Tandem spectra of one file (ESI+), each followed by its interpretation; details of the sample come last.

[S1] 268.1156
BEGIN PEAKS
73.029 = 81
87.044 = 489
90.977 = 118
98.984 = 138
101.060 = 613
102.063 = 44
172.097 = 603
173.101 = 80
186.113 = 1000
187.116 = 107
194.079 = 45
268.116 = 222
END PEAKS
Ion C11H19NNaO5+, likely [M+Na]+ of C11H19NO5; structure open. Likely class: Carboxylic acids and derivatives. This ion alone may not settle the call. Estimated probability 0.82. RT = 328 s.
Assigned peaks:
- m/z 73.029 C3H5O2+ (loss of C8H14NNaO3)
- m/z 87.044 C4H7O2+ (loss of C7H12NNaO3)
- m/z 101.060 C5H9O2+ (loss of C6H10NNaO3)
- m/z 172.097 C8H14NO3+ (loss of C3H5NaO2)
- m/z 186.113 C9H16NO3+ (loss of C2H3NaO2)
- m/z 194.079 C8H13NNaO3+ (loss of C3H6O2)
- m/z 268.116 C11H19NNaO5+ precursor

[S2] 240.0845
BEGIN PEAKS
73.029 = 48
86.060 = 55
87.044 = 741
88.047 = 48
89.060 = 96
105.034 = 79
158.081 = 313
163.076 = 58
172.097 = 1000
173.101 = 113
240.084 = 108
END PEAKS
Ion C9H15NNaO5+, likely [M+Na]+ of C9H15NO5; structure open. This ion alone may not settle the call. Estimated probability 0.77. RT = 327 s.
Assigned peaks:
- m/z 73.029 C3H5O2+ (loss of C6H10NNaO3)
- m/z 86.060 C4H8NO+ (loss of C5H7NaO4)
- m/z 87.044 C4H7O2+ (loss of C5H8NNaO3)
- m/z 89.060 C4H9O2+ (loss of C5H6NNaO3)
- m/z 105.034 C7H5O+ (loss of C2H10NNaO4)
- m/z 158.081 C7H12NO3+ (loss of C2H3NaO2)
- m/z 172.097 C8H14NO3+ (loss of CHNaO2)
- m/z 240.084 C9H15NNaO5+ precursor

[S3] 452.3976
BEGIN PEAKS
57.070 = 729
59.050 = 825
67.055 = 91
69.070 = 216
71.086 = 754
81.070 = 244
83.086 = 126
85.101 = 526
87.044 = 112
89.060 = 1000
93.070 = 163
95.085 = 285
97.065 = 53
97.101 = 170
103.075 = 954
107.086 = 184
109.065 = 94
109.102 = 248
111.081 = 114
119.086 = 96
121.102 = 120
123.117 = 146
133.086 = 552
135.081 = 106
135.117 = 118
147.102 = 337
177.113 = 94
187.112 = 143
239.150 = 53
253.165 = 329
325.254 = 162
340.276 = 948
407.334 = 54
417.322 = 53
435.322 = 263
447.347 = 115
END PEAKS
Tentative composition C24H54NO6+. Estimated probability 0.64. RT = 306 s.
Assigned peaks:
- m/z 57.070 C4H9+
- m/z 59.050 C3H7O+
- m/z 67.055 C5H7+
- m/z 69.070 C5H9+
- m/z 71.086 C5H11+
- m/z 81.070 C6H9+
- m/z 83.086 C6H11+
- m/z 85.101 C6H13+
- m/z 87.044 C4H7O2+
- m/z 93.070 C7H9+
- m/z 95.085 C7H11+
- m/z 97.065 C6H9O+
- m/z 97.101 C7H13+
- m/z 103.075 C5H11O2+
- m/z 107.086 C8H11+
- m/z 109.065 C7H9O+
- m/z 109.102 C8H13+
- m/z 111.081 C7H11O+
- m/z 119.086 C9H11+
- m/z 123.117 C9H15+
- m/z 135.117 C10H15+
- m/z 147.102 C7H15O3+
- m/z 239.150 C10H23O6+
- m/z 253.165 C11H25O6+ (loss of C13H29N)
Ranked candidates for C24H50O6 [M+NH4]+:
- CCCCCCCCCCCCCOCCOCCOCCOCCOCCOC, p=0.26
- CCCCCCCCCCCCCCOCCOCCOCCOCCOCCO, p=0.05
- not listed, p=0.69

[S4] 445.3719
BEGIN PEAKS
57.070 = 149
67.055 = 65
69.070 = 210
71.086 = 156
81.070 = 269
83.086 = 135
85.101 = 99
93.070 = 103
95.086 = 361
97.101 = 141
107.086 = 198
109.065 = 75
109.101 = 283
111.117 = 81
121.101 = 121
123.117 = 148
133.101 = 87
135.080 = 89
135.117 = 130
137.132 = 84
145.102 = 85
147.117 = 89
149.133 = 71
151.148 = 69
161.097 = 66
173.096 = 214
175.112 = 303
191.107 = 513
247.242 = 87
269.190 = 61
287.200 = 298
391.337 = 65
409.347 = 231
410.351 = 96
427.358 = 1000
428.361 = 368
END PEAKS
By mass alone: 151.148 C11H19+, 149.133 C11H17+, 147.117 C11H15+, 145.102 C11H13+, 137.132 C10H17+, 135.117 C10H15+, 133.101 C10H13+, 123.117 C9H15+, 111.117 C8H15+, 109.101 C8H13+, 107.086 C8H11+, 97.101 C7H13+, 95.086 C7H11+, 93.070 C7H9+, 85.101 C6H13+, 83.086 C6H11+, 81.070 C6H9+, 71.086 C5H11+, 69.070 C5H9+, 67.055 C5H7+, 57.070 C4H9+. RT = 310 s

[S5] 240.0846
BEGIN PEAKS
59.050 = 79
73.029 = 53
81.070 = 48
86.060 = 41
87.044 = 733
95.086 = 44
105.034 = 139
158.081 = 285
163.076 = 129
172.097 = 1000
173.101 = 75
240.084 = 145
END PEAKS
By mass alone: 158.081 C7H12NO3+, 87.044 C4H7O2+, 73.029 C3H5O2+, 59.050 C3H7O+. RT = 305 s

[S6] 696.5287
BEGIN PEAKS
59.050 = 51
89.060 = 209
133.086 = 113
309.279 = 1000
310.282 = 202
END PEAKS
[M+NH4]+ of C36H70O11; a weak lead is CCCCCCCCC=CCCCCCCCC(=O)OCCOCCOCCOCCOCCOCCOCCOCCOCCO or something close to it. Likely class: Fatty Acyls. Estimated probability 0.65. RT = 313 s.
Assigned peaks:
- m/z 59.050 C3H7O+
- m/z 89.060 C4H9O2+
- m/z 133.086 C6H13O3+
- m/z 309.279 C20H37O2+
Ranked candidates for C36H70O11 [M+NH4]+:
- CCCCCCCCC=CCCCCCCCC(=O)OCCOCCOCCOCCOCCOCCOCCOCCOCCO, p=0.65
- not listed, p=0.35

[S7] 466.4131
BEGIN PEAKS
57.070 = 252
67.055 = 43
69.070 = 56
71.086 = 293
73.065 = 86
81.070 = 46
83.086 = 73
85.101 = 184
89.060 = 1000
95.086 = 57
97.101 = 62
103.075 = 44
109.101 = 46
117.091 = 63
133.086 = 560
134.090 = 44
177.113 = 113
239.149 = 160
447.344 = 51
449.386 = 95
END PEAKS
[M+NH4]+ of C25H52O6; a weak lead is CCCCCCCCCCCCCCCOCCOCCOCCOCCOCCO or something close to it. Estimated probability 0.54. RT = 316 s.
Assigned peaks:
- m/z 57.070 C4H9+
- m/z 67.055 C5H7+
- m/z 69.070 C5H9+
- m/z 71.086 C5H11+
- m/z 73.065 C4H9O+
- m/z 81.070 C6H9+
- m/z 83.086 C6H11+
- m/z 85.101 C6H13+
- m/z 95.086 C7H11+
- m/z 97.101 C7H13+
- m/z 103.075 C5H11O2+
- m/z 109.101 C8H13+
- m/z 117.091 C6H13O2+
- m/z 239.149 C10H23O6+
- m/z 449.386 C25H53O6+ (loss of NH3)
Ranked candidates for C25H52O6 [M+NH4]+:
- CCCCCCCCCCCCCCCOCCOCCOCCOCCOCCO, p=0.54
- not listed, p=0.46

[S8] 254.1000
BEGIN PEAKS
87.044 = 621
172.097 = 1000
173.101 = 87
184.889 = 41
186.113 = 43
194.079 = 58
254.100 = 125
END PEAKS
Tentatively 2-[acetyl(2-acetyloxyethyl)amino]ethyl acetate, CC(=O)OCCN(CCOC(C)=O)C(C)=O (C10H17NO5, [M+Na]+). Estimated probability 0.65. RT = 323 s.
Assigned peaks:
- m/z 87.044 C4H7O2+ (loss of C6H10NNaO3)
- m/z 172.097 C8H14NO3+ (loss of C2H3NaO2)
- m/z 186.113 C9H16NO3+ (loss of CHNaO2)
- m/z 194.079 C8H13NNaO3+ (loss of C2H4O2)
- m/z 254.100 C10H17NNaO5+ precursor
Ranked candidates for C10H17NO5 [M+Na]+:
- 2-[acetyl(2-acetyloxyethyl)amino]ethyl acetate, CC(=O)OCCN(CCOC(C)=O)C(C)=O, p=0.65
- not listed, p=0.35

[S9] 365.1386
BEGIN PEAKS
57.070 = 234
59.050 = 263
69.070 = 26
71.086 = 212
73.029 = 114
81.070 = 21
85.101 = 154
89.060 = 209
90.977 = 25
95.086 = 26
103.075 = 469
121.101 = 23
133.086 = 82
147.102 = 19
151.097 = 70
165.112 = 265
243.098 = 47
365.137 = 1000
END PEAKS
Candidate ion formulas, none certain: C22H21O5+, score 0.85. If C22H21O5+: peaks explained: 103.075 C5H11O2+, 95.086 C7H11+, 85.101 C6H13+, 81.070 C6H9+, 73.029 C3H5O2+, 71.086 C5H11+, 69.070 C5H9+, 59.050 C3H7O+, 57.070 C4H9+. RT = 311 s

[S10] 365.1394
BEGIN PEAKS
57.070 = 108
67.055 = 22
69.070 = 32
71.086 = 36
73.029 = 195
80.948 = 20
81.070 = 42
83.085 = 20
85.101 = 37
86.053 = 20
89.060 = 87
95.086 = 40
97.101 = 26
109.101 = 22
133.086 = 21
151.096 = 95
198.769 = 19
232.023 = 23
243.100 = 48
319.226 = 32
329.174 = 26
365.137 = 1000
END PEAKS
By mass alone: 109.101 C8H13+, 97.101 C7H13+, 95.086 C7H11+, 89.060 C4H9O2+, 85.101 C6H13+, 83.085 C6H11+, 81.070 C6H9+, 73.029 C3H5O2+, 71.086 C5H11+, 69.070 C5H9+, 67.055 C5H7+, 57.070 C4H9+. Candidate ion formulas, none certain: C22H21O5+, score 0.42. RT = 332 s

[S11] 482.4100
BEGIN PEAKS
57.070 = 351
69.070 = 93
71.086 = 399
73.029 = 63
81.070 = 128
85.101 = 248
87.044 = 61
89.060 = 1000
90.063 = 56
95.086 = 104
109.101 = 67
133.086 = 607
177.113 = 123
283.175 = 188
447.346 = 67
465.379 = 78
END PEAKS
By mass alone: 133.086 C6H13O3+, 109.101 C8H13+, 95.086 C7H11+, 89.060 C4H9O2+, 87.044 C4H7O2+, 85.101 C6H13+, 81.070 C6H9+, 73.029 C3H5O2+, 71.086 C5H11+, 69.070 C5H9+, 57.070 C4H9+. RT = 318 s

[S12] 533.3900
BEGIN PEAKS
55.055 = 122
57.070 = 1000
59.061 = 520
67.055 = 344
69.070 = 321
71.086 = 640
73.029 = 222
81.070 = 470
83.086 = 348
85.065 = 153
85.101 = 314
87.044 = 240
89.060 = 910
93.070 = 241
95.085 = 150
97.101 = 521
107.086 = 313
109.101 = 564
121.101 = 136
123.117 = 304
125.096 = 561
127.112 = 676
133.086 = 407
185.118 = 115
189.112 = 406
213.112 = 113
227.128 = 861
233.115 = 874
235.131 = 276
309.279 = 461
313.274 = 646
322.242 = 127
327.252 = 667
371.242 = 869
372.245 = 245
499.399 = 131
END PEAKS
Tentative composition C28H54NO8+. RT = 310 s

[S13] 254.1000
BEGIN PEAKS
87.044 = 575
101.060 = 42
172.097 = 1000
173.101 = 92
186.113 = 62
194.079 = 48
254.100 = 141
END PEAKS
Tentatively 2-[acetyl(2-acetyloxyethyl)amino]ethyl acetate, CC(=O)OCCN(CCOC(C)=O)C(C)=O (C10H17NO5, [M+Na]+). Estimated probability 0.65. RT = 312 s.
Assigned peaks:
- m/z 87.044 C4H7O2+ (loss of C6H10NNaO3)
- m/z 101.060 C5H9O2+ (loss of C5H8NNaO3)
- m/z 172.097 C8H14NO3+ (loss of C2H3NaO2)
- m/z 186.113 C9H16NO3+ (loss of CHNaO2)
- m/z 194.079 C8H13NNaO3+ (loss of C2H4O2)
- m/z 254.100 C10H17NNaO5+ precursor
Ranked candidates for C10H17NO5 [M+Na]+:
- 2-[acetyl(2-acetyloxyethyl)amino]ethyl acetate, CC(=O)OCCN(CCOC(C)=O)C(C)=O, p=0.65
- not listed, p=0.35

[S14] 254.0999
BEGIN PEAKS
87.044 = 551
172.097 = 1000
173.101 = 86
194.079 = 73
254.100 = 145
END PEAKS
Tentatively 2-[acetyl(2-acetyloxyethyl)amino]ethyl acetate, CC(=O)OCCN(CCOC(C)=O)C(C)=O (C10H17NO5, [M+Na]+). Likely class: Carboxylic acids and derivatives. Estimated probability 0.65. RT = 333 s.
Assigned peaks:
- m/z 87.044 C4H7O2+ (loss of C6H10NNaO3)
- m/z 172.097 C8H14NO3+ (loss of C2H3NaO2)
- m/z 194.079 C8H13NNaO3+ (loss of C2H4O2)
- m/z 254.100 C10H17NNaO5+ precursor
Ranked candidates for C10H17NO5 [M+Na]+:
- 2-[acetyl(2-acetyloxyethyl)amino]ethyl acetate, CC(=O)OCCN(CCOC(C)=O)C(C)=O, p=0.65
- not listed, p=0.35

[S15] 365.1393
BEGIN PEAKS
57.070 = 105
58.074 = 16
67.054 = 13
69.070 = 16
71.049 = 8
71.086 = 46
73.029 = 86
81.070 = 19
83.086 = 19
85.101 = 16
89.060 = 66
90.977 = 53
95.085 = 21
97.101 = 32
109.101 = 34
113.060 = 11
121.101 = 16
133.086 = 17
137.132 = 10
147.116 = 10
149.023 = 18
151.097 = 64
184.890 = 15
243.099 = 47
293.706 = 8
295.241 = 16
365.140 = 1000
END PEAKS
Candidate ion formulas, none certain: C22H21O5+, score 0.60. If C22H21O5+: assigned ions: 149.023 C8H5O3+, 147.116 C11H15+, 113.060 C6H9O2+, 109.101 C8H13+, 97.101 C7H13+, 95.085 C7H11+, 85.101 C6H13+, 83.086 C6H11+, 81.070 C6H9+, 73.029 C3H5O2+, 71.086 C5H11+, 71.049 C4H7O+, 69.070 C5H9+, 67.054 C5H7+, 57.070 C4H9+. RT = 321 s

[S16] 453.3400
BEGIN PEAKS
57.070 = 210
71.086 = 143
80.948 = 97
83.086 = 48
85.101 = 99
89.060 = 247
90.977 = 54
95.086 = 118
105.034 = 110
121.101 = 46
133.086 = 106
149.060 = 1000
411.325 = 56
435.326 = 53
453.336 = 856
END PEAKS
By mass alone: 133.086 C6H13O3+, 95.086 C7H11+, 89.060 C4H9O2+, 85.101 C6H13+, 71.086 C5H11+, 57.070 C4H9+. Candidate ion formulas, none certain: C23H49O8+, score 0.48. RT = 325 s

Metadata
Species: Homo sapiens
MS platform: Q Exactive
This injection: material: colostrum; method: C18 reverse phase, positive ESI, Q Exactive; time: day 7; extract: ethanol-water (9:1)
Keywords: SEED, untargeted metabolomics, fecal
Accession: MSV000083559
